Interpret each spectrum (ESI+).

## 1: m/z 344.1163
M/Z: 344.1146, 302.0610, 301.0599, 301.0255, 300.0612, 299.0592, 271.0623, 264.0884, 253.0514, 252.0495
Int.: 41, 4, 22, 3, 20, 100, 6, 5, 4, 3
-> Reads as metal adduct ion. (p = 0.67). RT 3.0 min.

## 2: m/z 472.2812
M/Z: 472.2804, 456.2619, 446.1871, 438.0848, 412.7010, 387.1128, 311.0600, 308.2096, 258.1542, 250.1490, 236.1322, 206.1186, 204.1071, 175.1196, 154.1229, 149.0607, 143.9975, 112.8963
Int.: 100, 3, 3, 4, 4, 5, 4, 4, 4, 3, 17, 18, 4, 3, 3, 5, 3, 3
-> The ion is C26H38N3O5+. A better scan would help confirm this. RT 2.6 min.

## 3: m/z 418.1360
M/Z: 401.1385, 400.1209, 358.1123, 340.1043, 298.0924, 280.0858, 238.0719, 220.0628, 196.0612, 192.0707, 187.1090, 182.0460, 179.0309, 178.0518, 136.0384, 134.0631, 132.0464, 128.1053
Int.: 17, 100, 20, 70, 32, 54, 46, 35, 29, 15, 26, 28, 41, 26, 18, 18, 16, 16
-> Tentative composition C17H24NO11+. A better scan would help confirm this. RT 2.1 min.

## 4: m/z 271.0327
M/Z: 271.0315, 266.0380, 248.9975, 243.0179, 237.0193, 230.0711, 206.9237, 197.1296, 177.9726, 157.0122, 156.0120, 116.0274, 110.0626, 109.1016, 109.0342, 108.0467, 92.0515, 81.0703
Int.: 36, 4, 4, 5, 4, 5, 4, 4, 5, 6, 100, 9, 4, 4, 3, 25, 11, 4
ion: C9H11N4O2S2+ (precursor), -, -, -, -, -, -, -, C3H4N3O2S2+, -, C6H6NO2S+, C3H6N3S+, -, -, -, -, -, C6H9+
-> Tentatively sulfamethizole, Cc1nnc(NS(=O)(=O)c2ccc(N)cc2)s1 (C9H10N4O2S2, [M+H]+). Likely class: Benzene and substituted derivatives. A better scan would help confirm this. (p = 0.52). RT 2.2 min.
Possible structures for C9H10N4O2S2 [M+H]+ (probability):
- 52% sulfamethizole, Cc1nnc(NS(=O)(=O)c2ccc(N)cc2)s1
- 48% other

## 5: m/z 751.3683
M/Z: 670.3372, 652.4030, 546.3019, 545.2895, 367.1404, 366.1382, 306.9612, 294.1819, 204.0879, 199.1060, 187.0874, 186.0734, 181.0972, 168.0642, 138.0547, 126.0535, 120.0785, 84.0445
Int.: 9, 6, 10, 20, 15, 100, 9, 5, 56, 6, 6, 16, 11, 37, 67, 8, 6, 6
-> By mass alone: 138.0547 C7H8NO2+, 84.0445 C4H6NO+. No confident formula. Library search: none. RT 2.6 min.

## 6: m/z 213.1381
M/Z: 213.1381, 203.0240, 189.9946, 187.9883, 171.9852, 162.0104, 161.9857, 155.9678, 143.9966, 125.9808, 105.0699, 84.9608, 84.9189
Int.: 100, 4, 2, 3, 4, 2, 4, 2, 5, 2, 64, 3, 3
ion: C14H17N2+ (precursor), -, -, -, -, -, -, -, -, -, C8H9+, -, -
-> The ion is C14H17N2+. A better scan would help confirm this. (p = 0.97). RT 2.2 min.
Possible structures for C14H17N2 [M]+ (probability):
- 15% 3-methyl-1-[(3-methylphenyl)methyl]pyridin-1-ium-2-amine, Cc1cccc(C[n+]2cccc(C)c2N)c1
- 15% 4-methyl-1-[(3-methylphenyl)methyl]pyridin-1-ium-2-amine, Cc1cccc(C[n+]2ccc(C)cc2N)c1
- 11% 5-methyl-1-[(3-methylphenyl)methyl]pyridin-1-ium-2-amine, Cc1cccc(C[n+]2cc(C)ccc2N)c1
- 59% other

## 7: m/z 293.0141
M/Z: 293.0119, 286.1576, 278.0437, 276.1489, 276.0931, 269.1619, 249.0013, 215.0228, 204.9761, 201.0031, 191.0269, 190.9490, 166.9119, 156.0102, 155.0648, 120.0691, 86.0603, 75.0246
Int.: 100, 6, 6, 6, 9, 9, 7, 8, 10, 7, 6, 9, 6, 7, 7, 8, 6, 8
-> Tentative composition C9H10N4NaO2S2+. A better scan would help confirm this. RT 2.2 min.

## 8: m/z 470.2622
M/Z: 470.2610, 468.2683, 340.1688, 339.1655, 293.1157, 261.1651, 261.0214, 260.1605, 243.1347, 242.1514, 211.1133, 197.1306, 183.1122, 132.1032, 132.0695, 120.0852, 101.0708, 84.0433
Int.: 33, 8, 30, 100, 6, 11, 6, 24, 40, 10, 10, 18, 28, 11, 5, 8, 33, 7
ion: C21H36N5O7+ (precursor), -, -, C15H23N4O5+, -, -, -, C11H22N3O4+, -, -, -, -, C9H15N2O2+, -, -, -, C4H9N2O+, -
-> Tentative composition C21H36N5O7+. A better scan would help confirm this. (p = 0.79). RT 2.8 min.

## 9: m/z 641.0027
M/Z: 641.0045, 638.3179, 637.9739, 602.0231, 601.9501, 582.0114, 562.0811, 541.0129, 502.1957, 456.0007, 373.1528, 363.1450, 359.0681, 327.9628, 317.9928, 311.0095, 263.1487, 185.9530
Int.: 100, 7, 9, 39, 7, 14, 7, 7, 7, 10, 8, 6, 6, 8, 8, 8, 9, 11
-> No confident formula. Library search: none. RT 2.7 min.

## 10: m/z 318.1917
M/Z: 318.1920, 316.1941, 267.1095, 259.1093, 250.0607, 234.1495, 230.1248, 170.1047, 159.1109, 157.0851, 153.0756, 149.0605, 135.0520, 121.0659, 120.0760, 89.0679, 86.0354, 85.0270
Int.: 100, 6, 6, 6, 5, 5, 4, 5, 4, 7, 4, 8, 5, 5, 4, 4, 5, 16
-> The ion is C15H28NO6+. A better scan would help confirm this. RT 2.1 min.

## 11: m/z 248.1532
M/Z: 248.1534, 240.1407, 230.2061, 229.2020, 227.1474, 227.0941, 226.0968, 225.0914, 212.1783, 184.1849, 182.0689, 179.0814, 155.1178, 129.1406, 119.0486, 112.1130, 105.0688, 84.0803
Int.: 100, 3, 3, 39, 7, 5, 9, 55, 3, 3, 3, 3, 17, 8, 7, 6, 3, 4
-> By mass alone: 155.1178 C8H15N2O+, 84.0803 C5H10N+. No confident formula. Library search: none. RT 2.3 min.

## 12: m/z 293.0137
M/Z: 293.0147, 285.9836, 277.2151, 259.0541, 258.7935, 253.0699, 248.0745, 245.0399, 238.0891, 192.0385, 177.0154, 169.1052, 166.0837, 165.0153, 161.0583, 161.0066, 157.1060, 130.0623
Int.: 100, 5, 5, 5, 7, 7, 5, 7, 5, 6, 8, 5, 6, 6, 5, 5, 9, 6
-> Tentative composition C9H10N4NaO2S2+. A better scan would help confirm this. RT 2.2 min.

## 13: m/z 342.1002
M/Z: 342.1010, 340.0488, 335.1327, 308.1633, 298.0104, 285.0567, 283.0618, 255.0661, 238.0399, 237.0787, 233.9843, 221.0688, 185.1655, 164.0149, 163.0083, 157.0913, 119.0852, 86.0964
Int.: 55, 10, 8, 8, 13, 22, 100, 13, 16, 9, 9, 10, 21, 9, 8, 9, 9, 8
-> By mass alone: 119.0852 C9H11+, 86.0964 C5H12N+. No confident formula. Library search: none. RT 2.7 min.

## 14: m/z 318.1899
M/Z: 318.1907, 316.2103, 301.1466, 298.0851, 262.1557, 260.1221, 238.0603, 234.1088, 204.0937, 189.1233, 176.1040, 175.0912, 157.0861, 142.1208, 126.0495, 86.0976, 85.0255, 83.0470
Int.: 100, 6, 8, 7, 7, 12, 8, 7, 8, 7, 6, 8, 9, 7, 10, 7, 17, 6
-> Tentative composition C15H28NO6+. A better scan would help confirm this. RT 2.1 min.

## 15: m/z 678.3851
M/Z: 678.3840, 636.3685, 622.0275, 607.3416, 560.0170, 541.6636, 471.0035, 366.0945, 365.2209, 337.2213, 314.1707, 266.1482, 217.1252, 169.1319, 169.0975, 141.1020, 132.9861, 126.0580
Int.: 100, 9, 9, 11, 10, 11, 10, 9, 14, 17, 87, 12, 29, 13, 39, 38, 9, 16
ion: C32H52N7O9+ (precursor), C30H50N7O8+, -, C29H47N6O8+, -, -, -, C16H12N7O4+, C23H29N2O2+, -, -, C11H18N6O2+•, -, -, C8H13N2O2+, C7H13N2O+, -, -
-> C32H52N7O9+; most likely C32H51N7O9 as [M+H]+. No structure assigned. A better scan would help confirm this. (p = 0.81). RT 2.2 min.
Possible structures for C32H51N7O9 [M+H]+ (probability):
- 16% CC(N)C(=O)N1CCCC1C(=O)N1CCCC1C(=O)NC(C(=O)N1CCCC1C(=O)N1CCCC1C(=O)NC(C(=O)O)C(C)O)C(C)C (in silico)
- 84% other

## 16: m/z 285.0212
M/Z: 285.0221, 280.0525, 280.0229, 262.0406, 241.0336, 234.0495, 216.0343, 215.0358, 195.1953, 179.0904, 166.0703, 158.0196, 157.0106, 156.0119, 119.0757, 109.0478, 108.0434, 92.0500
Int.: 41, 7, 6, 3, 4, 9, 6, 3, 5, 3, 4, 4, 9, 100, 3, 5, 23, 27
ion: C10H10ClN4O2S+ (precursor), -, -, -, -, -, -, -, -, -, -, -, -, C6H6NO2S+, -, -, C6H6NO+, C6H6N+
-> Tentatively Sulfaclozine, Nc1ccc(S(=O)(=O)Nc2cncc(Cl)n2)cc1 (C10H9ClN4O2S, [M+H]+). Likely class: Benzene and substituted derivatives. A better scan would help confirm this. (p = 0.54). RT 2.5 min.
Possible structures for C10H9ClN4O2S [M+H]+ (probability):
- 54% Sulfaclozine, Nc1ccc(S(=O)(=O)Nc2cncc(Cl)n2)cc1
- 32% Sulfachloropyridazine, Nc1ccc(S(=O)(=O)Nc2ccc(Cl)nn2)cc1
- 3% sulfachlorpyrazine, Nc1ccc(S(=O)(=O)Nc2cnc(Cl)cn2)cc1
- 11% other

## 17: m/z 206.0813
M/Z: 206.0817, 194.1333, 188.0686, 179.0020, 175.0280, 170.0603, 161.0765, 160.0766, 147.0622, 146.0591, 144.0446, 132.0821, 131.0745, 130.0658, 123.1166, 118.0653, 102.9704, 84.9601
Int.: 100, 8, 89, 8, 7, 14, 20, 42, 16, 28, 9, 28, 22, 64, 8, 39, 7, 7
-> The ion is C11H12NO3+. A better scan would help confirm this. RT 2.6 min.

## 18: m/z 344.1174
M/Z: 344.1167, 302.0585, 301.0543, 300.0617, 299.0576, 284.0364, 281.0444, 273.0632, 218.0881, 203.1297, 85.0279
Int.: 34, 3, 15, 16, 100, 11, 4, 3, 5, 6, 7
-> Reads as metal adduct ion. (p = 0.67). RT 2.9 min.

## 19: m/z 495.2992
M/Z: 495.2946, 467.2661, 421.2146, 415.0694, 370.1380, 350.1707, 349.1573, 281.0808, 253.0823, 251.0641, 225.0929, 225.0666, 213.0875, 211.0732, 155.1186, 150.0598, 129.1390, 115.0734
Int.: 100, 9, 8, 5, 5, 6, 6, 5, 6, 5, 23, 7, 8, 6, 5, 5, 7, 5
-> The ion is C28H39N4O4+. A better scan would help confirm this. RT 2.3 min.

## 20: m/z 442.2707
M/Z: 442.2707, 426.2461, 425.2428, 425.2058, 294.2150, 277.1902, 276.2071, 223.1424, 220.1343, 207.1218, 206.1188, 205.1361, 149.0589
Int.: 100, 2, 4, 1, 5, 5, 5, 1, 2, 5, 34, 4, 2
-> Tentative composition C25H36N3O4+. A better scan would help confirm this. RT 2.6 min.

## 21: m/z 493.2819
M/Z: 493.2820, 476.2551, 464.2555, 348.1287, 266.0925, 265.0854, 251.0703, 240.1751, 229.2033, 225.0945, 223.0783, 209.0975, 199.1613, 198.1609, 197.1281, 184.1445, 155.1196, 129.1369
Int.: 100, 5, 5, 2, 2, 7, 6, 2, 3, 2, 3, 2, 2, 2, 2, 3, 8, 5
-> The ion is C28H37N4O4+. A better scan would help confirm this. RT 2.5 min.

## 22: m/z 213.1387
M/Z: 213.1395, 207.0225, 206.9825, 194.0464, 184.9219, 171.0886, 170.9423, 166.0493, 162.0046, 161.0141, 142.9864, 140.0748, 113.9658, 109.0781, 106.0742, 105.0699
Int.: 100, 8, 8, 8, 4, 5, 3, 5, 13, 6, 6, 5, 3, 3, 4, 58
ion: C14H17N2+ (precursor), -, -, -, -, -, -, -, -, -, -, -, -, -, -, C8H9+
-> C14H17N2+; most likely C14H16N2 as [M+H]+. No structure assigned. (p = 0.75). RT 2.2 min.
Possible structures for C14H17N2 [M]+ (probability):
- 13% 4-methyl-1-[(2-methylphenyl)methyl]pyridin-1-ium-2-amine, Cc1cc[n+](Cc2ccccc2C)c(N)c1
- 12% 3-methyl-1-[(3-methylphenyl)methyl]pyridin-1-ium-2-amine, Cc1cccc(C[n+]2cccc(C)c2N)c1
- 11% 4-methyl-1-[(3-methylphenyl)methyl]pyridin-1-ium-2-amine, Cc1cccc(C[n+]2ccc(C)cc2N)c1
- 10% 3-methyl-1-[(2-methylphenyl)methyl]pyridin-1-ium-2-amine, Cc1ccccc1C[n+]1cccc(C)c1N
- 54% other

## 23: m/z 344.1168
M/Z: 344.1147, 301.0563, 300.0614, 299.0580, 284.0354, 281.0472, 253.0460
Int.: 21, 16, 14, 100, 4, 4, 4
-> Reads as metal adduct ion. (p = 0.67). RT 2.9 min.

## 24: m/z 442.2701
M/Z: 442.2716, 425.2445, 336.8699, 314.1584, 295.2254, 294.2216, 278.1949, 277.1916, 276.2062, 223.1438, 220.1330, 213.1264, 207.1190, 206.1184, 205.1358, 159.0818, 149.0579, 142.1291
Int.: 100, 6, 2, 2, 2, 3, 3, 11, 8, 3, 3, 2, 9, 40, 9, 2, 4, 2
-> Tentative composition C25H36N3O4+. A better scan would help confirm this. RT 2.5 min.

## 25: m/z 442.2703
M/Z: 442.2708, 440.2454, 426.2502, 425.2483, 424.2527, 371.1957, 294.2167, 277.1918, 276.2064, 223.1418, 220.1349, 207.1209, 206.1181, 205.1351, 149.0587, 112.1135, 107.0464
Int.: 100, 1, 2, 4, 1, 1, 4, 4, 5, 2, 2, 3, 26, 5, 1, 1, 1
ion: C25H36N3O4+ (precursor), -, -, -, -, C21H27N2O4+, C16H28N3O2+, C16H25N2O2+, C16H26N3O+, -, -, -, C12H16NO2+, -, C9H9O2+, -, -
-> C25H36N3O4+; most likely C25H35N3O4 as [M+H]+. No structure assigned. Likely class: Phenols. (p = 0.86). RT 2.6 min.
Possible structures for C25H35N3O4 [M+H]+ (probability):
- 11% NCCCCN(CCCNC(=O)CCc1ccc(O)cc1)C(=O)CCc1ccc(O)cc1 (in silico)
- 5% O=C(CCc1ccc(O)cc1)NCCCCNCCCNC(=O)CCc1ccc(O)cc1 (in silico)
- 84% other

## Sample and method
Sample origin: Homo sapiens
Instrument: impact
Sample: clinical group: healthy; extract: ethanol-water (9:1); material: feces; time: day 6; method: C18 reverse phase, ESI positive, Maxis Impact HD
Data set: Malawi Legume Study
Accession: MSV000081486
